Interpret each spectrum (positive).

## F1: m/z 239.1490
89.0599=100.0 C4H9O2+
133.0860=41.9 C6H13O3+
151.0968=3.2
175.1237=3.3
177.1127=3.6
193.1346=3.4
221.1295=9.5
222.1119=4.9
-> Likely formula C10H22O6 ([M+H]+, ion C10H23O6+). Likely class: Organooxygen compounds. This scan alone may not settle the call. Estimated probability 0.93. Retention time: 118 s.
Ranked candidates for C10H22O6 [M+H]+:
pentaethylene glycol, OCCOCCOCCOCCOCCO, p=0.30
none of these, p=0.70

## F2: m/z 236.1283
148.1112=1.2
162.0911=1.2 C10H12NO+
164.1073=2.4 C10H14NO+
172.1122=2.4 C12H14N+
174.1271=1.8 C12H16N+
176.1067=3.0 C11H14NO+
177.0654=2.1
190.1221=3.2 C12H16NO+
191.0819=2.6
191.1170=2.1
192.1007=1.6
200.1072=4.8 C13H14NO+
218.0807=1.6
218.0995=2.8
218.1179=16.6 C13H16NO2+
218.1511=3.8
219.1130=2.5
236.1273=100.0 C13H18NO3+ (precursor)
-> Likely formula C13H17NO3 ([M+H]+, ion C13H18NO3+). Estimated probability 0.77. Retention time: 104 s.

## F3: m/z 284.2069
89.0599=64.7 C4H9O2+
131.0705=7.3 C6H11O3+
133.0861=59.4 C6H13O3+
151.0974=4.9 C6H15O4+
177.1126=8.3
195.1230=3.8
222.1136=5.1
224.1651=3.3
239.1057=6.3
239.1501=100.0 C10H23O6+
240.1512=5.1
248.1298=4.9
248.1649=4.0
249.1142=4.5
250.1087=3.0
266.1455=5.9
266.1766=18.6
267.1356=16.0
-> Likely formula C12H26O6 ([M+NH4]+, ion C12H30NO6+). Likely class: Organooxygen compounds. Estimated probability 0.89. Retention time: 121 s.
Ranked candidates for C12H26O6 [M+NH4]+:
3,6,9,12,15-Pentaoxaheptadecan-1-ol, CCOCCOCCOCCOCCOCCO, p=0.41
none of these, p=0.59

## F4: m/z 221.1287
90.9766=1.5
127.0325=2.0
160.0868=1.4
161.0707=1.1 C9H9N2O+
161.0963=2.3 C11H13O+
163.0863=1.5 C9H11N2O+
164.0943=1.2 C9H12N2O+•
175.0870=3.8 C10H11N2O+
175.1115=1.1
176.1066=2.1 C11H14NO+
177.0658=1.1 C9H9N2O2+
177.1020=2.2 C10H13N2O+
179.0815=1.9 C9H11N2O2+
193.0979=1.7 C10H13N2O2+
203.0821=11.3
203.1190=9.2 C12H15N2O+
204.1014=1.4 C12H14NO2+
221.1287=100.0 C12H17N2O2+ (precursor)
-> The ion is C12H17N2O2+. Estimated probability 0.99. Retention time: 104 s.

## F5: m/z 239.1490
89.0598=100.0 C4H9O2+ (piece *CCOCCO)
133.0860=44.1 C6H13O3+ (piece *CCOCCOCCO)
151.0967=3.4
177.1125=4.1 C8H17O4+ (piece *CCOCCOCCOCCO)
221.1297=6.5
-> [M+H]+ of C10H22O6, probably pentaethylene glycol, OCCOCCOCCOCCOCCO. Likely class: Organooxygen compounds. Estimated probability 0.89. Retention time: 124 s.
Ranked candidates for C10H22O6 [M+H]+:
pentaethylene glycol, OCCOCCOCCOCCOCCO, p=0.89
none of these, p=0.11

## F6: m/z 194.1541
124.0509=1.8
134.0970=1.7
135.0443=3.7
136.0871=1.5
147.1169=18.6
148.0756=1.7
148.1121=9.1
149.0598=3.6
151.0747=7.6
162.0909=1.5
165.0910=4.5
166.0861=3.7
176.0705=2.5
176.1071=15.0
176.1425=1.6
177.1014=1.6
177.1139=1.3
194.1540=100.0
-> Likely formula C12H19NO ([M+H]+, ion C12H20NO+). Retention time: 103 s.

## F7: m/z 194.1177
105.0699=2.7 C8H9+
124.0508=2.9
134.0963=2.6 C9H12N+
135.0441=8.9 C8H7O2+
136.0869=3.2
147.1170=47.0
148.1122=11.4 C10H14N+
149.0597=7.5 C9H9O2+
149.0709=2.7
151.0744=9.7
159.1171=3.5
165.0910=6.4 C10H13O2+
166.0865=6.1 C9H12NO2+
176.0708=3.4
176.1071=28.9 C11H14NO+
177.0410=3.4
177.1005=3.0
194.1178=100.0 C11H16NO2+ (precursor)
-> The ion is C11H16NO2+. Estimated probability 1.00. Retention time: 108 s.

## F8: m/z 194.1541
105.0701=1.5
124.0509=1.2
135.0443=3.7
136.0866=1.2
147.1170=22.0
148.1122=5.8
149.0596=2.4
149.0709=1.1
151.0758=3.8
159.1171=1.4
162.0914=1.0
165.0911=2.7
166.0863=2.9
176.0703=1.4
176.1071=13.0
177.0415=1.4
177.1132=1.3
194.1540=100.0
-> Likely formula C12H19NO ([M+H]+, ion C12H20NO+). Retention time: 109 s.

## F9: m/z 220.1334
83.0491=1.0 C5H7O+
99.0442=0.9 C5H7O2+
111.0437=1.3 C6H7O2+
128.0703=1.2 C6H10NO2+
136.0622=2.5
160.0755=1.6 C10H10NO+
161.0804=2.3
162.0909=0.9 C10H12NO+
170.0811=1.3
174.0909=1.1 C11H12NO+
174.1274=1.3 C12H16N+
175.0865=1.4
188.0911=1.0
202.0857=1.4
202.1230=2.5 C13H16NO+
203.0817=1.4
205.1593=2.5
220.1329=100.0 C13H18NO2+ (precursor)
-> Ion formula probably C13H18NO2+. Estimated probability 0.72. Retention time: 103 s.

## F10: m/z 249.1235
127.0755=63.5 C7H11O2+
203.1188=3.7 C12H15N2O+
204.1024=2.1
204.1227=2.0
205.1334=2.2
231.1133=15.8 C13H15N2O2+
231.1498=18.9
232.1335=20.1
249.1244=100.0 C13H17N2O3+ (precursor)
-> Ion formula probably C13H17N2O3+. Another ion of the same compound would help confirm this. Estimated probability 0.82. Retention time: 102 s.

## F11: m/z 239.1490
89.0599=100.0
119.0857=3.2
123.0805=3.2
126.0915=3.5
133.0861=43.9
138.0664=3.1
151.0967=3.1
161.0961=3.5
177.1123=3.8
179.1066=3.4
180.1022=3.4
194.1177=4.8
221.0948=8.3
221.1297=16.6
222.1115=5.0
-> Tentative formulas, best first: C10H23O6+ 0.54. The first would be C10H22O6 as [M+H]+. Under C10H23O6+: assigned ions: 133.0861 C6H13O3+, 89.0599 C4H9O2+. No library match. Retention time: 106 s.

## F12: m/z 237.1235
87.0440=2.3 C4H7O2+
110.0602=1.8 C6H8NO+
120.0809=17.0 C8H10N+
122.0603=1.8 C7H8NO+
138.0551=4.4 C7H8NO2+
138.1027=3.8
164.0707=1.9 C9H10NO2+
175.1236=3.0 C11H15N2+
177.0904=1.7 C11H13O2+
177.1036=3.4
178.0861=2.1 C10H12NO2+
191.1192=5.7
192.1022=3.2 C11H14NO2+
193.0974=2.2 C10H13N2O2+
219.1120=21.2
219.1499=3.1
220.0965=6.2 C12H14NO3+
237.1240=100.0 C12H17N2O3+ (precursor)
-> The ion is C12H17N2O3+. Estimated probability 0.99. Retention time: 107 s.

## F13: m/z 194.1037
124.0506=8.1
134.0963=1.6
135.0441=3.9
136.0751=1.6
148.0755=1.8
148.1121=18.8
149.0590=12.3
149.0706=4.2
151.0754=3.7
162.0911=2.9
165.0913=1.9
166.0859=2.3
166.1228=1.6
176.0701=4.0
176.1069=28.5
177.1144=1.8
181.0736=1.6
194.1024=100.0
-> Ion formula probably C8H12N5O+. Retention time: 126 s.

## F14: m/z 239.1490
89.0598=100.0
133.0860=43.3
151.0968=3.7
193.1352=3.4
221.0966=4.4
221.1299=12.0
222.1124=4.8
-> Tentative formulas, best first: C10H23O6+ 0.57. The first would be C10H22O6 as [M+H]+. Under C10H23O6+: peaks explained: 133.0860 C6H13O3+, 89.0598 C4H9O2+. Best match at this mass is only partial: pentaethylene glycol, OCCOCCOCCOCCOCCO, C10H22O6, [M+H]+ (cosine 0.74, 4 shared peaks). Retention time: 112 s.

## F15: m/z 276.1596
99.0443=1.8 C5H7O2+
113.0598=1.4 C6H9O2+
181.0863=1.4 C10H13O3+
214.1415=2.0
214.1602=1.1 C15H20N+
216.1382=1.1 C14H18NO+
223.0965=1.0
223.1340=1.0 C13H19O3+
230.1183=1.0 C14H16NO2+
231.1124=0.9
231.1704=1.3
232.1336=1.1 C14H18NO2+
240.1387=1.0 C16H18NO+
241.1077=2.6
258.1212=1.5
258.1479=5.2
259.1095=1.7
276.1602=100.0 C16H22NO3+ (precursor)
-> The ion is C16H22NO3+. Estimated probability 0.98. Retention time: 124 s.
Ranked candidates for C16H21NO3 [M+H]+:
Annotine, CC12CC34C5CCCN3CC=CC4(O)C1CC5OC2=O, p=0.18
none of these, p=0.82

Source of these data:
Source given for the study: Ocean Environmental Samples
Mass spectrometer: Q Exactive
Study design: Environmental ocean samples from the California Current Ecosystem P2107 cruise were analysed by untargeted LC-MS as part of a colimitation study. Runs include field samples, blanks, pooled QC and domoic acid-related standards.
Method: Q Exactive
Project: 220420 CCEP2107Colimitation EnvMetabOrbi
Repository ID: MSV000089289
